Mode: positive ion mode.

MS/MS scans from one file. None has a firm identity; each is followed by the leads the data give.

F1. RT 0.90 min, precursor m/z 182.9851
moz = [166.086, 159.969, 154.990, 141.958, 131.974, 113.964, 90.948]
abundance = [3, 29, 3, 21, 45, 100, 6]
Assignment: Reads as inorganic or metal-containing ion. Estimated probability 0.80.

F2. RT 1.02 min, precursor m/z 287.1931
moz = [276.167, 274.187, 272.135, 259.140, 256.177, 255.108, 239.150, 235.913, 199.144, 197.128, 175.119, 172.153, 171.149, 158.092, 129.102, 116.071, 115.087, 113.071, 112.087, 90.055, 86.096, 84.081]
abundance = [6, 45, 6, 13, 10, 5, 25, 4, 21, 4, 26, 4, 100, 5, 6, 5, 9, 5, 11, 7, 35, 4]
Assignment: By mass alone: 90.055 C3H8NO2+, 86.096 C5H12N+. Possible markers: 86.096 (leucine or isoleucine immonium). No formula scored well. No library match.

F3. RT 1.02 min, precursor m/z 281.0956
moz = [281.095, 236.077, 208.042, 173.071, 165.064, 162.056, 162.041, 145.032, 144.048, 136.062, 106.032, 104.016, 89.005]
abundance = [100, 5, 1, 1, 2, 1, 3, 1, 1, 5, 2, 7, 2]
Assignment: By mass alone: 136.062 C5H6N5+. Possible markers: 136.062 (protonated adenine). No formula scored well. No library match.

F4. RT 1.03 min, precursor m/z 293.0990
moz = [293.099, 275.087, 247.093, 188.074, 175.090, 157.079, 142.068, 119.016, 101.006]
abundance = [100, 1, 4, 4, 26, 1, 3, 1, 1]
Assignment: Tentative composition C11H21N2O3S2+. Estimated probability 0.63.
Assigned peaks: 142.068 C7H12NS+; 157.079 C7H13N2S+; 175.090 C7H15N2OS+; 188.074 C8H14NO2S+; 247.093 C10H19N2OS2+ (loss of CH2O2); 293.099 precursor

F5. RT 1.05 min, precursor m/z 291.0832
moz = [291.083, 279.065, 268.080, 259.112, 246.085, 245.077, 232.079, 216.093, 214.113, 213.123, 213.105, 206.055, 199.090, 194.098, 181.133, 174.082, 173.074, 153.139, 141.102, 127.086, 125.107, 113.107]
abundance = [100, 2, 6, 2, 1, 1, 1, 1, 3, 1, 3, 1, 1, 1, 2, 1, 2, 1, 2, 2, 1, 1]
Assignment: Neutral losses: CH2O2 to 245.077. By mass alone: 141.102 C7H13N2O+, 127.086 C6H11N2O+, 125.107 C7H13N2+, 113.107 C6H13N2+. No formula scored well. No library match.

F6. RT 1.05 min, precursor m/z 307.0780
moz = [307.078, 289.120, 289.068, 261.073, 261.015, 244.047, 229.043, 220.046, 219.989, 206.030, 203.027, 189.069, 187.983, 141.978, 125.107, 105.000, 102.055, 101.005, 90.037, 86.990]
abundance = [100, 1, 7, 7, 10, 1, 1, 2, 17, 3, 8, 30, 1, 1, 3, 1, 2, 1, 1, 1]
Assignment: Neutral losses: H2O to 289.068, CH2O2 to 261.073. By mass alone: 125.107 C7H13N2+, 102.055 C4H8NO2+. No formula scored well. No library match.

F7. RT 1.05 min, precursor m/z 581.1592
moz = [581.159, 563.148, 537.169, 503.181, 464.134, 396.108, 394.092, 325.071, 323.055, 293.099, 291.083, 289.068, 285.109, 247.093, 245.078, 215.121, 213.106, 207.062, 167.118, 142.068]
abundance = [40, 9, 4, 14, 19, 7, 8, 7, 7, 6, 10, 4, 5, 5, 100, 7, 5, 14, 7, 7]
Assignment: Candidate ion formulas, none certain: C29H29N2O9S+, score 0.51. If right, neutral C29H28N2O9S, [M+H]+. If C29H29N2O9S+: fragments: 563.148 C29H27N2O8S+, 537.169 C28H29N2O7S+, 503.181 C28H27N2O7+, 464.134 C25H22NO8+, 396.108 C21H18NO7+, 394.092 C21H16NO7+, 285.109 C12H17N2O6+, 247.093 C9H15N2O6+, 245.078 C9H13N2O6+, 215.121 C10H19N2OS+, 213.106 C10H17N2OS+, 207.062 C6H11N2O6+, 167.118 C9H15N2O+, 142.068 C7H12NS+. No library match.

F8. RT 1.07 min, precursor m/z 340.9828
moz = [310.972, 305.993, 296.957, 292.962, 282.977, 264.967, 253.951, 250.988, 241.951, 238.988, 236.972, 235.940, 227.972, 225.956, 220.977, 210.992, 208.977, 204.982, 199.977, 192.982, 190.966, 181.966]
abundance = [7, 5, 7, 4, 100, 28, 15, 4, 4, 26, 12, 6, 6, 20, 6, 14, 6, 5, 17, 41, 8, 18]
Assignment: Reads as inorganic or metal-containing ion. Estimated probability 0.65.

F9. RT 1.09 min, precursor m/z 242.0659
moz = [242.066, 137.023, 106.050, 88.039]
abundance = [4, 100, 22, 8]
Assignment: [M+H]+ of C10H11NO6; best candidate, uncertain: N-(2,3-Dihydroxybenzoyl)-serine, O=C(NC(CO)C(=O)O)c1cccc(O)c1O. Class: Carboxylic acids and derivatives. Estimated probability 0.52.
Chance of each structure for C10H11NO6 [M+H]+: N-(2,3-Dihydroxybenzoyl)-serine, O=C(NC(CO)C(=O)O)c1cccc(O)c1O 52%; 2-[(2,4-dihydroxybenzoyl)amino]-3-hydroxypropanoic acid, O=C(NC(CO)C(=O)O)c1ccc(O)cc1O 14%; 2-[(2,6-dihydroxybenzoyl)amino]-3-hydroxypropanoic acid, O=C(NC(CO)C(=O)O)c1c(O)cccc1O 7%; other 27%
Assigned peaks: 88.039 C3H6NO2+; 106.050 C3H8NO3+; 137.023 C7H5O3+; 242.066 precursor

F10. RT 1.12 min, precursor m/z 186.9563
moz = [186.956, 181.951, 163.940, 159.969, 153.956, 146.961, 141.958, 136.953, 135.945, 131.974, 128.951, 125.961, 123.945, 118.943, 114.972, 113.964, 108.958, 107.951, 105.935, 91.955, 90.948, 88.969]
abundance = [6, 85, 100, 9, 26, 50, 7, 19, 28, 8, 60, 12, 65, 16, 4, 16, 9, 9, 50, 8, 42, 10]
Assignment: Reads as inorganic or metal-containing ion. Estimated probability 0.80.

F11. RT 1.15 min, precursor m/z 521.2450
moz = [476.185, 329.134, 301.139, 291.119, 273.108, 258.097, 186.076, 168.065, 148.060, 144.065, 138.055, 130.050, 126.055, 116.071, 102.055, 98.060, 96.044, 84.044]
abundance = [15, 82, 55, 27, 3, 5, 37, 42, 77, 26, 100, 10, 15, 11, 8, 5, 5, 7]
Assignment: Neutral losses: C2H7N to 476.185. By mass alone: 168.065 C8H10NO3+, 144.065 C6H10NO3+, 138.055 C7H8NO2+, 130.050 C5H8NO3+, 126.055 C6H8NO2+, 116.071 C5H10NO2+, 102.055 C4H8NO2+, 84.044 C4H6NO+. No formula scored well. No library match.

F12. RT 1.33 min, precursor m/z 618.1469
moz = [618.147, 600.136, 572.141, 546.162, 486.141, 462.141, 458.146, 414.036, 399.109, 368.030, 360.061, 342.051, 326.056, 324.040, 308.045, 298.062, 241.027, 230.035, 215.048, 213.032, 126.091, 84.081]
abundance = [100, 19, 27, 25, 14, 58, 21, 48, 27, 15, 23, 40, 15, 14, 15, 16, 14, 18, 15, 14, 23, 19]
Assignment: Neutral losses: H2O to 600.136, CH2O2 to 572.141. By mass alone: 126.091 C7H12NO+, 84.081 C5H10N+. Possible markers: 84.081 (lysine or pipecolate immonium). Candidate ion formulas, none certain: C20H34N3O15P2+, score 0.19. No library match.

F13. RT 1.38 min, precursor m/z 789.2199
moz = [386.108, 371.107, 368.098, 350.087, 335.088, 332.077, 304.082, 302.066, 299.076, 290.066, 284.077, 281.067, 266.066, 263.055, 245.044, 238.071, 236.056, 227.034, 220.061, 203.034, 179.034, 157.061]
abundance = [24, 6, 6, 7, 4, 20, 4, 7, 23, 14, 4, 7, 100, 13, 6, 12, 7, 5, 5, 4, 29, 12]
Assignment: Likely formula C32H40N2O21 ([M+H]+, ion C32H41N2O21+). Estimated probability 0.79.
Chance of each structure for C32H40N2O21 [M+H]+: O=C(NC(COC(=O)C(CO)NC(=O)c1cc(C2OC(CO)C(O)C(O)C2O)cc(O)c1O)C(=O)O)c1cc(C2OC(CO)C(O)C(O)C2O)cc(O)c1O 47%; other 53%
Assigned peaks: 157.061 C6H9N2O3+; 179.034 C9H7O4+; 220.061 C11H10NO4+; 227.034 C13H7O4+; 236.056 C11H10NO5+; 238.071 C11H12NO5+; 245.044 C13H9O5+; 263.055 C13H11O6+; 266.066 C12H12NO6+; 290.066 C14H12NO6+; 299.076 C13H15O8+; 302.066 C15H12NO6+; 332.077 C16H14NO7+; 335.088 C15H15N2O7+; 350.087 C16H16NO8+; 368.098 C16H18NO9+; 386.108 C16H20NO10+

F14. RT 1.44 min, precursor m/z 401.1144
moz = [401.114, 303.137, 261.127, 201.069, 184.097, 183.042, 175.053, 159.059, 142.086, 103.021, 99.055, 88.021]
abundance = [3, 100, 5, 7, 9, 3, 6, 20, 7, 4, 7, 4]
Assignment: [M+H]+ of C13H25N2O8PS, probably S-acetylphosphopantotheine, CC(=O)SCCNC(=O)CCNC(=O)C(O)C(C)(C)COP(=O)(O)O. Class: Carboxylic acids and derivatives. Estimated probability 0.70.
Chance of each structure for C13H25N2O8PS [M+H]+: S-acetylphosphopantotheine, CC(=O)SCCNC(=O)CCNC(=O)C(O)C(C)(C)COP(=O)(O)O 70%; other 30%
Assigned peaks: 99.055 C4H7N2O+; 103.021 C4H7OS+ (*CCSC(C)=O); 142.086 C7H12NO2+; 159.059 C6H11N2OS+; 175.053 C6H11N2O2S+; 184.097 C9H14NO3+; 201.069 C8H13N2O2S+; 261.127 C11H21N2O3S+; 303.137 C13H23N2O4S+ (*CC(C)(C)C(O)C(=O)NCCC(=O)NCCSC(C)=O); 401.114 precursor

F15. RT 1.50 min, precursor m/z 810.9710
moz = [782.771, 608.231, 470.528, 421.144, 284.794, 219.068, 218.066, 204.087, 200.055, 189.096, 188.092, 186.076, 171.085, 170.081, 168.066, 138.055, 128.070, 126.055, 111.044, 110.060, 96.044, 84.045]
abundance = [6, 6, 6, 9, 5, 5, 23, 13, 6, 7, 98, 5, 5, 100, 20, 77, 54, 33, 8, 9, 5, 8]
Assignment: By mass alone: 170.081 C8H12NO3+, 168.066 C8H10NO3+, 138.055 C7H8NO2+, 128.070 C6H10NO2+, 126.055 C6H8NO2+, 111.044 C6H7O2+, 110.060 C6H8NO+, 96.044 C5H6NO+, 84.045 C4H6NO+. No formula scored well. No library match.
